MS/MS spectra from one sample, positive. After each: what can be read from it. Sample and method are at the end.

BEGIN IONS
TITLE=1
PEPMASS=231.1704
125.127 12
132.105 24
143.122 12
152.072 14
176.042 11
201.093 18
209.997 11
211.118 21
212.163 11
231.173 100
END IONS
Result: Best ion formula, uncertain: C11H23N2O3+. This scan alone may not settle the call. Some main peaks are unassigned, so the spectrum may be mixed. It comes off at 102 s.

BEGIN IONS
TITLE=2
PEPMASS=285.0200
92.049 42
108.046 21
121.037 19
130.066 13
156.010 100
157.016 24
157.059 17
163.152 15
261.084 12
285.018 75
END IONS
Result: By mass alone: 130.066 C9H8N+, 108.046 C6H6NO+. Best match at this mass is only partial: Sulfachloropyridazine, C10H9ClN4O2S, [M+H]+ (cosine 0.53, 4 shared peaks). It comes off at 149 s.

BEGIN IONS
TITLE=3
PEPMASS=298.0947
84.081 20 C5H10N+
114.065 16 C4H8N3O+ loss of C7H8N2O2S
136.062 100 C5H6N5+ loss of C6H10O3S
166.086 17 C9H12NO2+ loss of C2H4N4OS
181.045 11
183.008 11
195.082 11 C9H13N3S+•
273.143 11
279.740 11
298.098 26 C11H16N5O3S+ precursor
END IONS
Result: [M+H]+ of C11H15N5O3S; best candidate, uncertain: 5'-methylthioadenosine, CSCC1OC(n2cnc3c(N)ncnc32)C(O)C1O. This scan alone may not settle the call. It comes off at 99 s.
Chance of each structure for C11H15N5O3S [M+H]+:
5'-methylthioadenosine, CSCC1OC(n2cnc3c(N)ncnc32)C(O)C1O 56%
not listed 44%

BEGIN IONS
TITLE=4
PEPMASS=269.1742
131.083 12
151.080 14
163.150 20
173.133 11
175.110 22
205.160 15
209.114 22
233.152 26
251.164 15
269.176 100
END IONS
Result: Best ion formula, uncertain: C15H25O4+. It comes off at 128 s.

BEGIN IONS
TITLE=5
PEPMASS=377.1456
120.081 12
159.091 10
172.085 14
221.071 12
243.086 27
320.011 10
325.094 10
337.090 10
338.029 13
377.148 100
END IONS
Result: Tentatively Riboflavin, Cc1cc2nc3c(=O)[nH]c(=O)nc-3n(CC(O)C(O)C(O)CO)c2cc1C or a related isomer (C17H20N4O6, [M+H]+). It comes off at 130 s.

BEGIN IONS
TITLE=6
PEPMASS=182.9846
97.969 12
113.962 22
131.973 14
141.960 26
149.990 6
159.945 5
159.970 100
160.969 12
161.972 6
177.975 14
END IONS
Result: Reads as inorganic or metal-containing ion. It comes off at 76 s.

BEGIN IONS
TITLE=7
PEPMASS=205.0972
84.082 7 C5H10N+ loss of C6H3NO2
117.071 8 C9H9+ loss of C2H4N2O2
144.079 13
146.060 37 C9H8NO+ loss of C2H5NO
147.107 9
170.070 12
187.962 8
188.071 100 C11H10NO2+ loss of NH3
189.075 24
205.096 32 C11H13N2O2+ precursor
END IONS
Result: Likely formula C11H12N2O2 ([M+H]+, ion C11H13N2O2+). It comes off at 97 s.
Chance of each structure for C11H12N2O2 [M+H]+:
Tryptophan, NC(Cc1c[nH]c2ccccc12)C(=O)O 43%
2-(1H-indol-3-ylmethylamino)acetic acid, O=C(O)CNCc1c[nH]c2ccccc12 3%
not listed 54%

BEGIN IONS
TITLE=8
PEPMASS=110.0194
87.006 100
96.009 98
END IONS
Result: Likely magnesium adduct ion: MgC2H4N3O+. This scan alone may not settle the call. It comes off at 93 s.

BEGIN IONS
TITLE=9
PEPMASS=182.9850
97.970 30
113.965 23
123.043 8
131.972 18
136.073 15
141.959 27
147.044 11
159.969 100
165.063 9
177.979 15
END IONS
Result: Reads as inorganic or metal-containing ion. It comes off at 26 s.

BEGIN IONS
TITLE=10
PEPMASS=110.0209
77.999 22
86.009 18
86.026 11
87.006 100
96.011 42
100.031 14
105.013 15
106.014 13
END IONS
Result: Likely magnesium adduct ion: MgC2H4N3O+. It comes off at 122 s.

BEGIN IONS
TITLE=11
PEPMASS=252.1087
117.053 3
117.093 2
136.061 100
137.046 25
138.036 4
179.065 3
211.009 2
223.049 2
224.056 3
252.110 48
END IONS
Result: Ion formula C10H14N5O3+; adduct and structure open. This scan alone may not settle the call. It comes off at 35 s.

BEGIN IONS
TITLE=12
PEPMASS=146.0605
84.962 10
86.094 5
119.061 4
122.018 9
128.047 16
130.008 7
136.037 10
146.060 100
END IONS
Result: Best ion formula, uncertain: C9H8NO+. May be an in-source fragment. It comes off at 132 s.

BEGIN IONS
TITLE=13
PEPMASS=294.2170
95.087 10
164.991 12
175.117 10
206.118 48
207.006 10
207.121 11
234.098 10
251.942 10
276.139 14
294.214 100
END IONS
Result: Tentative formulas, best first: C16H28N3O2+ (score 0.24, explains 15%). It comes off at 37 s.

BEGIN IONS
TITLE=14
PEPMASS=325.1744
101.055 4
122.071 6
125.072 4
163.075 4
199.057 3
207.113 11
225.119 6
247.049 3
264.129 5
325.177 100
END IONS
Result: By mass alone: 125.072 C6H9N2O+. It comes off at 126 s.

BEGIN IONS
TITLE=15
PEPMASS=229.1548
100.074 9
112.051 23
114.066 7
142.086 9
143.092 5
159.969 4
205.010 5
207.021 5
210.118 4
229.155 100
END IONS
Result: Best ion formula, uncertain: C11H21N2O3+. This scan alone may not settle the call. It comes off at 20 s.

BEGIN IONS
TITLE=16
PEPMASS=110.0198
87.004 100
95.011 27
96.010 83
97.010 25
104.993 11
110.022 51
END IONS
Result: Likely magnesium adduct ion: MgC2H7O2Na+. This scan alone may not settle the call. It comes off at 159 s.

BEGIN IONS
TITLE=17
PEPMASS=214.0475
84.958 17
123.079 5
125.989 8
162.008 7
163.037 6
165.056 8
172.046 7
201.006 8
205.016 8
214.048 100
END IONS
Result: Best ion formula, uncertain: C10H9NNaO3+. This ion alone may not settle the call. It comes off at 130 s.

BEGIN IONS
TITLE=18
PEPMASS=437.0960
85.029 10 C4H5O2+
158.096 10
194.077 13
230.040 100
338.053 12
363.094 16 C18H16N2NaO5+ loss of C2H2O3
407.807 13
417.117 17
420.686 11
426.692 10
END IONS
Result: Best ion formula, uncertain: C20H18N2NaO8+. This scan alone may not settle the call. It comes off at 112 s.

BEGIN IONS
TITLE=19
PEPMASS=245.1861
85.014 9
86.097 100 C5H12N+ loss of C7H13NO3
124.979 9
130.985 12
173.152 8
189.011 9
190.988 8
199.174 11
199.878 17
245.185 78 C12H25N2O3+ precursor
END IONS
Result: Likely formula C12H24N2O3 ([M+H]+, ion C12H25N2O3+). Class: Carboxylic acids and derivatives. This scan alone may not settle the call. It comes off at 119 s.
Chance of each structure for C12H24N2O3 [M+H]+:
Leucylleucine, CC(C)CC(N)C(=O)NC(CC(C)C)C(=O)O 18%
H-Leu-Ile-OH, CCC(C)C(NC(=O)C(N)CC(C)C)C(=O)O 7%
H-Ile-Leu-OH, CCC(C)C(N)C(=O)NC(CC(C)C)C(=O)O 4%
not listed 71%

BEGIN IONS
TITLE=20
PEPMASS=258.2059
84.082 7 C5H10N+ loss of C9H18O3
117.066 7
162.099 9
192.021 9
203.003 7
222.183 13
240.196 69 C14H26NO2+ loss of H2O
241.780 7
254.969 7
258.208 100 C14H28NO3+ precursor
END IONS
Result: Likely formula C14H27NO3 ([M+H]+, ion C14H28NO3+). It comes off at 137 s.

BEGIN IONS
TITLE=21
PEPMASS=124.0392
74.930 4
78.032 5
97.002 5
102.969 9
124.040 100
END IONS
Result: Best ion formula, uncertain: C6H6NO2+. It comes off at 74 s.

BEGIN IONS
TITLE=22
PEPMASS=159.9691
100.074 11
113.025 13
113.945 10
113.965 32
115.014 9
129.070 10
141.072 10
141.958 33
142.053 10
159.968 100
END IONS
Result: Mass differences fit H2O to 141.958. It comes off at 24 s.

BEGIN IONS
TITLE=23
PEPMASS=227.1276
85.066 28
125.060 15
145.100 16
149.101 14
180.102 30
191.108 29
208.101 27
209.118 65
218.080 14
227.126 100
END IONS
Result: Likely formula C12H18O4 ([M+H]+, ion C12H19O4+). It comes off at 137 s.

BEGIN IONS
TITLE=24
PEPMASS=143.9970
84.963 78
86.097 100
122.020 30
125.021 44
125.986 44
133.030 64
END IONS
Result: Reads as inorganic or metal-containing ion. This scan alone may not settle the call. It comes off at 99 s.

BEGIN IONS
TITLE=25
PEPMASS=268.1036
136.060 100 C4H10NO4+ loss of C6H4N4
137.028 10
137.046 41 C5H5N4O+ loss of C5H9NO3
138.048 13
182.017 16
182.083 10
207.023 12
217.093 14
258.044 17
268.105 36 C10H14N5O4+ precursor
END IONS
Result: Tentatively Adenosine, Nc1ncnc2c1ncn2C1OC(CO)C(O)C1O or a related isomer (C10H13N5O4, [M+H]+). It comes off at 32 s.
Chance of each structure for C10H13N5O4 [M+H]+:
Adenosine, Nc1ncnc2c1ncn2C1OC(CO)C(O)C1O 21%
not listed 79%

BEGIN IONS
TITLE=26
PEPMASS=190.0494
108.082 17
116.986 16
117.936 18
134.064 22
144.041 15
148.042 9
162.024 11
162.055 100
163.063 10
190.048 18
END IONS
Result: Likely formula C10H7NO3 ([M+H]+, ion C10H8NO3+). It comes off at 111 s.

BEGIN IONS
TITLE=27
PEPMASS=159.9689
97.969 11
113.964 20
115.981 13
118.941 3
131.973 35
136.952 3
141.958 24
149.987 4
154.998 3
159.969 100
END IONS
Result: Reads as inorganic or metal-containing ion. It comes off at 45 s.

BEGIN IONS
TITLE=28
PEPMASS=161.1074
76.929 4
97.968 4
117.070 8 C9H9+ loss of CH4N2
118.075 4
138.117 4
141.956 4
144.081 100 C10H10N+ loss of NH3
145.083 6
146.053 4
161.108 20
END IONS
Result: [M+H]+ of C10H12N2; best candidate, uncertain: Tryptamine, NCCc1c[nH]c2ccccc12. This scan alone may not settle the call. It comes off at 104 s.
Chance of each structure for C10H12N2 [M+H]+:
Tryptamine, NCCc1c[nH]c2ccccc12 61%
not listed 39%

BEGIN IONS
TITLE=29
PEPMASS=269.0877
136.063 62 C7H8N2O+•
137.046 100 C5H5N4O+ loss of C5H8O4
149.017 14
154.072 14
177.005 10
181.088 11
213.012 11
219.003 10
235.138 10
260.080 11
END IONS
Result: [M+H]+ of C10H12N4O5; best candidate, uncertain: Inosine, O=c1nc[nH]c2c1ncn2C1OC(CO)C(O)C1O. Class: Purine nucleosides. It comes off at 34 s.
Chance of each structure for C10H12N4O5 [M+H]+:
Inosine, O=c1nc[nH]c2c1ncn2C1OC(CO)C(O)C1O 64%
Allopurinol riboside, OCC1OC(n2ncc3c(O)ncnc32)C(O)C1O 15%
not listed 21%

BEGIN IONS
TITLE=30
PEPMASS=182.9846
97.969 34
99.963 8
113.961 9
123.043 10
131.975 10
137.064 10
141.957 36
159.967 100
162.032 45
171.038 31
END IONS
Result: Reads as inorganic or metal-containing ion. This scan alone may not settle the call. It comes off at 109 s.

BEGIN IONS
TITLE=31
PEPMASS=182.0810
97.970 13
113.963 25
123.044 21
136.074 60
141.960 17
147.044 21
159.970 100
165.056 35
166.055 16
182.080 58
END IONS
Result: Ion formula C9H12NO3+; adduct and structure open. It comes off at 21 s.

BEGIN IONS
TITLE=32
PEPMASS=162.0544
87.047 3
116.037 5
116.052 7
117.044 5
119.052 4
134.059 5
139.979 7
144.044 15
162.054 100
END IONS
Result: Mass differences fit H2O to 144.044, CO to 134.059. It comes off at 110 s.

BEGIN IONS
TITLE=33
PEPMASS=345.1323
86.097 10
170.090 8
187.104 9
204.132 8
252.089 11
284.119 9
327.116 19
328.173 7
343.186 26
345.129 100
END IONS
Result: By mass alone: 86.097 C5H12N+. Possible markers: 86.097 (leucine or isoleucine immonium). It comes off at 100 s.

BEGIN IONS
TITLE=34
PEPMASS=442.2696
201.104 7 C12H13N2O+
205.131 17
206.117 40 C12H16NO2+
214.122 7 C14H16NO+
248.108 7
276.208 10 C16H26N3O+ loss of C9H10O3
277.187 9
357.094 8
383.233 7 C23H31N2O3+ loss of C2H5NO
442.271 100 C25H36N3O4+ precursor
END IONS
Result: Likely formula C25H35N3O4 ([M+H]+, ion C25H36N3O4+). Class: Phenols. This scan alone may not settle the call. It comes off at 143 s.
Chance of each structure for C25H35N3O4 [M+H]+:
NCCCCN(CCCNC(=O)CCc1ccc(O)cc1)C(=O)CCc1ccc(O)cc1 (in silico) 11%
O=C(CCc1ccc(O)cc1)NCCCCNCCCNC(=O)CCc1ccc(O)cc1 (in silico) 4%
not listed 85%

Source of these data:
Source: Mus musculus
MS platform: maXis
Study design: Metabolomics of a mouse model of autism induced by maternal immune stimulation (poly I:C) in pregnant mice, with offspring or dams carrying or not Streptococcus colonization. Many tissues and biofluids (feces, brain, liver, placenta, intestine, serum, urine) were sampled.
Sample metadata: material: cecum
Study: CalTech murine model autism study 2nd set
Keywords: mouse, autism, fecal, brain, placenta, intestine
